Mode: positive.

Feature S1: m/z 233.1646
58.0502/25; 63.9976/28; 127.0029/29; 148.1114/204 <C10H14N+>; 162.1274/46 <C11H16N+>; 174.1281/200 <C12H16N+>; 176.1432/38 <C12H18N+>; 233.1648/999 <C14H21N2O+ (precursor)>
Assignment: Likely formula C14H20N2O ([M+H]+, ion C14H21N2O+). RT = 487 s

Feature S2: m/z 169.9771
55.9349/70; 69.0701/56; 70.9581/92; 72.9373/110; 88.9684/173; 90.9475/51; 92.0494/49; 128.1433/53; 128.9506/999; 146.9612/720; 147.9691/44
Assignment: Reads as inorganic or metal-containing ion. RT = 488 s

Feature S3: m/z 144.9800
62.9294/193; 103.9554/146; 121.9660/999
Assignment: Reads as inorganic or metal-containing ion. This scan alone may not settle the call. RT = 488 s

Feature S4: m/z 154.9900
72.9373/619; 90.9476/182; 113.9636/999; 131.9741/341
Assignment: Reads as inorganic or metal-containing ion. RT = 488 s

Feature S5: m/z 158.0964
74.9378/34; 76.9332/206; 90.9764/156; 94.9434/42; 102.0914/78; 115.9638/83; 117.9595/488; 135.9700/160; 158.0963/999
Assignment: Reads as inorganic or metal-containing ion. RT = 491 s

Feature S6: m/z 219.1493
82.9453/32; 148.1119/292 <C10H14N+>; 155.9340/36; 160.1119/119 <C11H14N+>; 162.1281/139 <C11H16N+>; 174.1282/154 <C12H16N+>; 176.1430/233 <C12H18N+>; 219.1493/999 <C13H19N2O+ (precursor)>
Assignment: Likely formula C13H18N2O ([M+H]+, ion C13H19N2O+). RT = 493 s

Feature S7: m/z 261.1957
202.1582/83 <C14H20N+>; 204.1744/66 <C14H22N+>; 207.1254/73; 224.9108/62; 261.1962/999 <C16H25N2O+ (precursor)>
Assignment: Likely formula C16H24N2O ([M+H]+, ion C16H25N2O+). RT = 493 s

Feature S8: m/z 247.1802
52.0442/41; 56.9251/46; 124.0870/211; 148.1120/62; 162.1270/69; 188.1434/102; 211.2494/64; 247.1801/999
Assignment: Ion formula probably C15H23N2O+. This scan alone may not settle the call. RT = 496 s

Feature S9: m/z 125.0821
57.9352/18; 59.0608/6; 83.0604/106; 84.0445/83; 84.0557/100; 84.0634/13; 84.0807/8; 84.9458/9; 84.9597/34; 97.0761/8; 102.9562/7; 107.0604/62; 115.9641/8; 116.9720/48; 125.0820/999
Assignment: Ion formula probably C5H9N4+. RT = 499 s

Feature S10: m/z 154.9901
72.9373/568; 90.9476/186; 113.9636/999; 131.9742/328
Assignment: Reads as inorganic or metal-containing ion. RT = 499 s

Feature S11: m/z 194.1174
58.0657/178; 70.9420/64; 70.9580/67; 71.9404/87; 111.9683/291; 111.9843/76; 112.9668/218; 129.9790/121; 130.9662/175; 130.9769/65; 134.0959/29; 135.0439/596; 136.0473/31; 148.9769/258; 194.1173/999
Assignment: Likely formula C11H16NO2 ([M]+, ion C11H16NO2+). RT = 500 s

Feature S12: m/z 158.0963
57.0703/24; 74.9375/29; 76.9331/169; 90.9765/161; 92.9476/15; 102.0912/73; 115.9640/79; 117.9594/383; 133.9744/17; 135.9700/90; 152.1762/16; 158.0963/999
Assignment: Reads as inorganic or metal-containing ion. RT = 502 s

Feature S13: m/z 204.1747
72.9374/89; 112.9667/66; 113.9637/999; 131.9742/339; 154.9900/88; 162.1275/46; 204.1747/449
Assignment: Composition C14H22N+; not identified further. This ion alone may not settle the call. Some main peaks are unassigned, so the spectrum may be mixed. RT = 503 s

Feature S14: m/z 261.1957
129.8454/53; 176.1432/74 <C12H18N+>; 202.1587/108 <C14H20N+>; 261.1956/999 <C16H25N2O+ (precursor)>
Assignment: Likely formula C16H24N2O ([M+H]+, ion C16H25N2O+). RT = 504 s

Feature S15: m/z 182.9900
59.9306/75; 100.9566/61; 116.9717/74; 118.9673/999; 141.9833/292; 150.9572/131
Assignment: Reads as inorganic or metal-containing ion. RT = 505 s

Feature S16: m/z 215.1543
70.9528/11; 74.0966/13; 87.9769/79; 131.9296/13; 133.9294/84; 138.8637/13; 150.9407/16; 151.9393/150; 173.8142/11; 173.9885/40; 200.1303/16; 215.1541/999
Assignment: Reads as inorganic or metal-containing ion. RT = 506 s

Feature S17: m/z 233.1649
148.1120/190 <C10H14N+>; 157.8199/22; 162.1277/92 <C11H16N+>; 174.1272/186 <C12H16N+>; 176.1435/34 <C12H18N+>; 190.1593/45 <C13H20N+>; 217.8017/21; 221.0339/29; 233.1647/999 <C14H21N2O+ (precursor)>
Assignment: Likely formula C14H20N2O ([M+H]+, ion C14H21N2O+). RT = 508 s

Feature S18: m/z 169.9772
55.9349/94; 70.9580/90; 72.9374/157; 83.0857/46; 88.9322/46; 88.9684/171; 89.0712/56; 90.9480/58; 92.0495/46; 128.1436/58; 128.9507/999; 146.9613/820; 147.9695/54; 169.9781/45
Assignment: Reads as inorganic or metal-containing ion. RT = 509 s

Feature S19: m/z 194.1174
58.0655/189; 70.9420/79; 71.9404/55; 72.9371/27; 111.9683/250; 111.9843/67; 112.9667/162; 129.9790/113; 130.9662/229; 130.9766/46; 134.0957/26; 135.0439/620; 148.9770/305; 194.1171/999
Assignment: Likely formula C11H16NO2 ([M]+, ion C11H16NO2+). RT = 510 s

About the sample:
Species: Rattus
Mass spectrometer: Q Exactive
Preparation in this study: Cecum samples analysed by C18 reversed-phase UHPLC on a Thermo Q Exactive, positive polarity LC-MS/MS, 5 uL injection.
Material: cecum
Method: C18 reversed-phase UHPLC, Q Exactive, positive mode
Data set: SEED - Rat Cecum
